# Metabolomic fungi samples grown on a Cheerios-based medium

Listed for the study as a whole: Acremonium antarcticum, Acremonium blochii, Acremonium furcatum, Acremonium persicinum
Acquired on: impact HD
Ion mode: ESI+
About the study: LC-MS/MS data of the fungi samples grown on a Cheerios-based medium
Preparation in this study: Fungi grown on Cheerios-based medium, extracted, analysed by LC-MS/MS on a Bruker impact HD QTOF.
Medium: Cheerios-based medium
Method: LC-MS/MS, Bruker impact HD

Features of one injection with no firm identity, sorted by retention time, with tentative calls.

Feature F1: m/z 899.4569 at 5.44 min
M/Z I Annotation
119.0849 7 C9H11+
179.0343 13 C9H7O4+
187.1483 18 C14H19+
189.1627 11 C14H21+
191.1794 7 C14H23+
351.1955 8 C23H27O3+
367.1905 52 C23H27O4+
368.1943 11
369.2062 100 C23H29O4+
370.2097 26
385.2013 34 C23H29O5+
386.2035 10
408.2859 20
413.2316 19 C25H33O5+
426.2977 9
471.2378 15 C27H35O7+
487.2328 15 C27H35O8+
539.3820 17
624.4330 18
881.4474 18 C52H65O12+ (loss of H2O)
882.4531 11
897.4403 9
Annotation: Tentative composition C52H67O13+. Estimated probability 0.76.

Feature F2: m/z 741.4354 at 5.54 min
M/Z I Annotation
163.0395 6 C9H7O3+
189.1651 5 C14H21+
191.1796 6 C14H23+
297.0756 14 C17H13O5+
299.0901 4 C17H15O5+
353.2119 6 C23H29O3+
369.2066 9 C23H29O4+
371.2217 100 C23H31O4+
372.2254 25
373.2277 4
487.2480 15 C31H35O5+
488.2543 4
505.2587 8 C31H37O6+
513.2314 4 C32H33O6+
531.2343 5 C32H35O7+
677.4216 4
695.4317 6 C45H59O6+ (loss of CH2O2)
721.4078 5
738.5070 16
739.4201 24
739.5080 7
741.4357 17 precursor
Annotation: Tentative composition C46H61O8+. A better scan would help confirm this. Estimated probability 0.70.

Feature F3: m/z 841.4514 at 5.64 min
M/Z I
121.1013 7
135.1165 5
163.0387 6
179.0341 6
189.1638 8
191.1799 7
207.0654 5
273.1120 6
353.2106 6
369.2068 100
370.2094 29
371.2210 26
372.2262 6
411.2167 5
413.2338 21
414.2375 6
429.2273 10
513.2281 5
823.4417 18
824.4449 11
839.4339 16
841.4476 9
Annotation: Mass differences fit H2O to 823.4417. Small ions: 135.1165 C10H15+, 121.1013 C9H13+.

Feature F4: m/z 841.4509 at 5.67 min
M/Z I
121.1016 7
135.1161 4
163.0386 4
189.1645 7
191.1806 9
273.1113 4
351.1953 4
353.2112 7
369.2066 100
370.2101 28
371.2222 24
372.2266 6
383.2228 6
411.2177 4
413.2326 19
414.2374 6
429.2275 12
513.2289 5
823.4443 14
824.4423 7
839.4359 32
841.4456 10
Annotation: Mass differences fit H2O to 823.4443. Small ions: 121.1016 C9H13+.

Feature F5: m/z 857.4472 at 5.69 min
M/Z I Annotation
163.0395 22 C9H7O3+
179.0337 23 C9H7O4+
181.0496 29 C9H9O4+
187.1485 20 C14H19+
189.1639 28 C14H21+
191.1781 14 C14H23+
351.1966 14 C23H27O3+
353.2118 53 C23H29O3+
354.2162 15
367.1916 47 C23H27O4+
368.1946 13
369.2071 100 C23H29O4+
370.2111 32
371.2231 52 C23H31O4+
372.2246 14
385.2015 32 C23H29O5+
429.2281 16 C25H33O6+
443.2445 35 C26H35O6+
444.2462 11
471.2401 34
839.4382 12 C50H63O11+ (loss of H2O)
854.4515 13
Annotation: Tentative composition C50H65O12+. Estimated probability 0.78.

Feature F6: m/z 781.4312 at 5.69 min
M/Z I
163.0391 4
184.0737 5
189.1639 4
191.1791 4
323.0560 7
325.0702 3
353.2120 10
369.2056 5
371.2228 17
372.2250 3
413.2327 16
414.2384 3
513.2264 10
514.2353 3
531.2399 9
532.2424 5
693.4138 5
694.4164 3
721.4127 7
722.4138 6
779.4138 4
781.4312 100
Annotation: Mass differences fit C2H4O2 to 721.4127.

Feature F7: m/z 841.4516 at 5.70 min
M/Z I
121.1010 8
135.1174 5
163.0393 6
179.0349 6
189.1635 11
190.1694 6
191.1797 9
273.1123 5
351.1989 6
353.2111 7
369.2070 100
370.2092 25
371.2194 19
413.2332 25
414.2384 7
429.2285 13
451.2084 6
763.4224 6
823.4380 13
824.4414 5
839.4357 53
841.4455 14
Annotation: Mass differences fit H2O to 823.4380. Small ions: 135.1174 C10H15+, 121.1010 C9H13+.

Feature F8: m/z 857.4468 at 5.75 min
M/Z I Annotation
163.0383 35 C9H7O3+
181.0501 18 C9H9O4+
187.1486 18 C14H19+
189.1632 24 C14H21+
191.1810 13 C14H23+
353.2118 48 C23H29O3+
367.1924 26 C23H27O4+
369.2065 66 C23H29O4+
370.2109 16
371.2220 100 C23H31O4+
372.2262 26
383.2225 14 C24H31O4+
385.2002 24 C23H29O5+
413.2334 28 C25H33O5+
429.2288 43 C25H33O6+
443.2437 56 C26H35O6+
444.2466 15
471.2376 75 C27H35O7+
472.2421 18
839.4390 13 C50H63O11+ (loss of H2O)
854.4536 17
855.4537 12
Annotation: Tentative composition C50H65O12+. Estimated probability 0.78.

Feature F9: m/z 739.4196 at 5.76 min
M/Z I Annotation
189.1642 23 C14H21+
191.1795 59 C14H23+
192.1834 7
295.0611 8 C17H11O5+
323.0554 81 C18H11O6+
324.0587 14
325.0709 18 C18H13O6+
369.2059 8 C23H29O4+
371.2227 40 C23H31O4+
372.2243 8
485.2325 20 C31H33O5+
513.2272 100 C32H33O6+
514.2306 36
515.2366 9
531.2385 81 C32H35O7+
532.2413 25
693.4151 10 C45H57O6+ (loss of CH2O2)
703.3985 17 C46H55O6+ (loss of 2 H2O)
704.4028 8
721.4102 35 C46H57O7+ (loss of H2O)
722.4111 18
739.4213 96 precursor
Annotation: Tentative composition C46H59O8+. This ion alone may not settle the call. Estimated probability 0.74.

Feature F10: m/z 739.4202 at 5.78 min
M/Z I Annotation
135.1166 9 C10H15+
189.1644 32 C14H21+
191.1795 65 C14H23+
192.1823 10
271.0611 11 C15H11O5+
295.0609 12 C17H11O5+
323.0555 100 C18H11O6+
324.0583 19
325.0713 21 C18H13O6+
369.2063 14 C23H29O4+
371.2216 59 C23H31O4+
372.2251 11
485.2288 15 C31H33O5+
513.2279 96 C32H33O6+
514.2327 33
531.2377 88 C32H35O7+
532.2410 24
693.4133 10 C45H57O6+ (loss of CH2O2)
703.3982 15 C46H55O6+ (loss of 2 H2O)
721.4097 26 C46H57O7+ (loss of H2O)
722.4163 15
739.4211 77 precursor
Annotation: Tentative composition C46H59O8+. This ion alone may not settle the call. Estimated probability 0.72.

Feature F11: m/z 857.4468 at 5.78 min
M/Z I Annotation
163.0390 37 C9H7O3+
181.0493 46 C9H9O4+
187.1486 17 C14H19+
189.1637 20 C14H21+
191.1794 17 C14H23+
353.2114 100 C23H29O3+
354.2163 24
367.1918 27 C23H27O4+
368.1946 10
369.2065 51 C23H29O4+
370.2090 12
371.2216 80 C23H31O4+
372.2270 18
385.2017 23 C23H29O5+
413.2337 15 C25H33O5+
429.2278 43 C25H33O6+
430.2338 10
443.2422 36 C26H35O6+
444.2469 14
471.2370 58 C27H35O7+
472.2419 16
855.4387 11
Annotation: Tentative composition C50H65O12+. Estimated probability 0.78.

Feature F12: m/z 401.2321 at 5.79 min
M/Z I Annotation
107.0851 4 C8H11+
119.0853 8 C9H11+
121.1020 3
133.1013 9 C10H13+
135.1158 12 C10H15+
147.1164 6 C11H15+
163.0387 15 C9H7O3+
179.0345 44 C9H7O4+
180.0374 5
189.1635 36 C14H21+
190.1679 7
191.1795 6 C14H23+
193.0496 92 C10H9O4+
194.0523 10
195.0618 3
207.1767 6
217.0513 8 C12H9O4+
233.0810 5 C13H13O4+
399.3087 100
401.2333 28 precursor
Annotation: Likely formula C24H32O5 ([M+H]+, ion C24H33O5+). Estimated probability 0.85.

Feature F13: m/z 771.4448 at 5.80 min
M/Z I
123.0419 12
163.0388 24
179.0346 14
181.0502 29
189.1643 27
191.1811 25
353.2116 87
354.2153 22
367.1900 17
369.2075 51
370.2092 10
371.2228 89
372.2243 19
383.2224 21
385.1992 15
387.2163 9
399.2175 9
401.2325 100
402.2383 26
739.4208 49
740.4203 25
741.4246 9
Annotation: Mass differences fit CH4O to 739.4208.

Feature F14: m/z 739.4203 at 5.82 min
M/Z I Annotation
163.0387 12 C9H7O3+
189.1643 29 C14H21+
191.1791 67 C14H23+
192.1831 11
295.0625 14 C17H11O5+
323.0554 100 C18H11O6+
324.0587 18
325.0699 11 C18H13O6+
353.2138 13 C23H29O3+
369.2066 29 C23H29O4+
371.2205 48 C23H31O4+
372.2252 11
485.2340 18 C31H33O5+
513.1549 22 C30H25O8+
513.2270 88 C32H33O6+
514.2317 22
531.2363 33 C32H35O7+
532.2386 11
703.4011 17 C46H55O6+ (loss of 2 H2O)
721.4110 41 C46H57O7+ (loss of H2O)
722.4173 16
739.4212 42 precursor
Annotation: Tentative composition C46H59O8+. This ion alone may not settle the call. Estimated probability 0.75.

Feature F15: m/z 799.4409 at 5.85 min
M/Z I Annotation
121.1009 7 C9H13+
163.0387 24 C9H7O3+
179.0336 6 C9H7O4+
181.0490 39 C9H9O4+
189.1638 16 C14H21+
190.1698 6
191.1794 18 C14H23+
207.0656 6 C11H11O4+
353.2113 69 C23H29O3+
354.2148 16
369.2070 79 C23H29O4+
370.2113 20
371.2219 100 C23H31O4+
372.2268 27
383.2208 6 C24H31O4+
385.2003 8 C23H29O5+
387.2168 8 C23H31O5+
413.2323 10 C25H33O5+
429.2287 8 C25H33O6+
781.4303 13 C48H61O9+ (loss of H2O)
782.4384 7
797.4282 5
Annotation: Tentative composition C48H63O10+. A better scan would help confirm this. Estimated probability 0.67.

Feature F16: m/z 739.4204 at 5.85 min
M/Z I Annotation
163.0392 11 C9H7O3+
179.0336 7 C9H7O4+
189.1644 14 C14H21+
191.1798 21 C14H23+
323.0565 20 C18H11O6+
353.2122 11 C23H29O3+
369.2085 25 C23H29O4+
370.2110 9
371.2225 29 C23H31O4+
372.2279 7
383.2214 6 C24H31O4+
475.1032 6
485.2339 14 C31H33O5+
513.1568 10 C30H25O8+
513.2281 41 C32H33O6+
514.2309 16
531.2387 12 C32H35O7+
703.4034 10 C46H55O6+ (loss of 2 H2O)
721.4108 100 C46H57O7+ (loss of H2O)
722.4141 51
723.4174 18
739.4197 15 precursor
Annotation: Tentative composition C46H59O8+. This ion alone may not settle the call. Estimated probability 0.85.

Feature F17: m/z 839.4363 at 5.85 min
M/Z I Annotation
187.1482 12 C14H19+
189.1638 22 C14H21+
191.1798 72 C14H23+
192.1833 12
323.0558 100 C18H11O6+
324.0580 20
369.2076 52 C23H29O4+
413.2344 13 C25H33O5+
511.2130 50 C32H31O6+
512.2160 16
513.2277 35 C32H33O6+
514.2297 16
529.2220 21 C32H33O7+
531.2376 28 C32H35O7+
532.2430 13
701.3842 24
719.3950 52 C46H55O7+
720.3982 31
737.4063 28 C46H57O8+
738.4062 15
821.4285 11 C50H61O10+ (loss of H2O)
839.4371 82 precursor
Annotation: Tentative composition C50H63O11+. This ion alone may not settle the call. Estimated probability 0.75.

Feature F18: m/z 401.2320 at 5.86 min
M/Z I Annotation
97.0655 6 C6H9O+
107.0859 8 C8H11+
111.0429 6 C6H7O2+
123.0429 8
133.1014 8 C10H13+
135.1172 17 C10H15+
137.0576 9
137.0946 5
147.1147 9
163.0379 22 C9H7O3+
163.1479 7 C12H19+
179.0336 51 C9H7O4+
189.1635 48 C14H21+
190.1703 9
193.0494 100 C10H9O4+
194.0538 12
207.1734 15 C14H23O+
215.0698 6 C13H11O3+
255.1217 6 C13H19O5+
383.2224 7 C24H31O4+ (loss of H2O)
399.3079 99
401.2330 45 precursor
Annotation: Likely formula C24H32O5 ([M+H]+, ion C24H33O5+). Estimated probability 0.83.

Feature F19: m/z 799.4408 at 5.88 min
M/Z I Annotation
121.1008 12 C9H13+
163.0389 26 C9H7O3+
179.0342 8 C9H7O4+
181.0499 45 C9H9O4+
189.1631 20 C14H21+
190.1696 6
191.1797 21 C14H23+
207.0653 7 C11H11O4+
273.1132 6 C16H17O4+
353.2112 85 C23H29O3+
354.2146 21
367.1908 6 C23H27O4+
369.2064 100 C23H29O4+
370.2098 24
371.2214 64 C23H31O4+
372.2254 16
385.2006 15 C23H29O5+
413.2328 27 C25H33O5+
414.2371 7
476.2980 16
779.4156 6
781.4305 8 C48H61O9+ (loss of H2O)
Annotation: Tentative composition C48H63O10+. A better scan would help confirm this. Estimated probability 0.84.

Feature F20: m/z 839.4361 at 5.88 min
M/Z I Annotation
187.1477 9 C14H19+
189.1633 16 C14H21+
191.1797 24 C14H23+
255.1201 10
323.0562 22 C18H11O6+
351.1932 9 C23H27O3+
353.2114 16 C23H29O3+
367.1913 18 C23H27O4+
369.2070 100 C23H29O4+
370.2093 20
371.2211 14 C23H31O4+
383.2206 33 C24H31O4+
385.1863 17 C19H29O8+
413.2326 34 C25H33O5+
414.2352 10
476.2993 48
477.2994 19 C31H41O4+
511.2134 11
513.2277 14 C32H33O6+
823.4454 15
837.4251 16
839.4373 35 precursor
Annotation: Tentative composition C50H63O11+. This ion alone may not settle the call. Estimated probability 0.63.

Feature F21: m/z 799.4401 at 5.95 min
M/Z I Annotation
121.1013 4
163.0387 19 C9H7O3+
179.0344 5 C9H7O4+
181.0496 12 C9H9O4+
189.1644 8 C14H21+
190.1713 4
191.1793 8 C14H23+
353.2114 25 C23H29O3+
354.2140 6
369.2069 39 C23H29O4+
370.2100 10
371.2220 100 C23H31O4+
372.2256 25
373.2271 4
385.2020 5 C23H29O5+
413.2334 6 C25H33O5+
781.4313 3
797.4255 5
Annotation: Tentative composition C48H63O10+. A better scan would help confirm this. Estimated probability 0.88.

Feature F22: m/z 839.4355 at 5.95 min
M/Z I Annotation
121.1007 8 C9H13+
187.1492 20 C14H19+
189.1641 23 C14H21+
191.1806 11 C14H23+
323.0550 15 C18H11O6+
351.1959 10 C23H27O3+
353.2099 9 C23H29O3+
367.1904 21 C23H27O4+
369.2064 100 C23H29O4+
370.2095 21
383.2219 37 C24H31O4+
413.2319 26 C25H33O5+
471.2386 12 C27H35O7+
511.2116 18 C32H31O6+
513.2267 13 C32H33O6+
529.2197 21 C32H33O7+
631.2568 11 C36H39O10+
719.3903 9 C46H55O7+
821.4232 13 C50H61O10+ (loss of H2O)
822.4280 9
823.4377 9
839.4340 28 precursor
Annotation: Tentative composition C50H63O11+. This ion alone may not settle the call. Estimated probability 0.51.
